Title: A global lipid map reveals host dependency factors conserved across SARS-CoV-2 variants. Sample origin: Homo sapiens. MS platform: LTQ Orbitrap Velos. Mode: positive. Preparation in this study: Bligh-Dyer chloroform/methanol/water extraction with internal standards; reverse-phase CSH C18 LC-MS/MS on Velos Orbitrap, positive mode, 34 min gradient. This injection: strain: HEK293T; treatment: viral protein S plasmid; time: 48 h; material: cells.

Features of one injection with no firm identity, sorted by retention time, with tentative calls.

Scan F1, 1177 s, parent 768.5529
#1 146.9824, 100% "C2H5NaO4P+"
#2 184.0740, 39%
#3 563.5057, 44% "C36H67O4+"
#4 585.4876, 68% "C36H66NaO4+"
#5 709.4805, 26% "C38H71NaO8P+ (loss of C3H9N)"
#6 768.5541, 11% "precursor"
Assignment: Likely formula C41H80NO8P ([M+Na]+, ion C41H80NNaO8P+). Class: Glycerophospholipids.

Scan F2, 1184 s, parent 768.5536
#1 146.9824, 68% "C2H5NaO4P+"
#2 184.0741, 100%
#3 185.0777, 11%
#4 186.0784, 3%
#5 563.5057, 29% "C36H67O4+"
#6 585.4877, 44% "C36H66NaO4+"
#7 709.4807, 17% "C38H71NaO8P+ (loss of C3H9N)"
#8 768.5557, 7% "precursor"
Assignment: Tentative composition C41H80NNaO8P+.

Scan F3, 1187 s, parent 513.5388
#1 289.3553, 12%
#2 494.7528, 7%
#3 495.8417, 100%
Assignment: Likely inorganic or metal-containing ion.
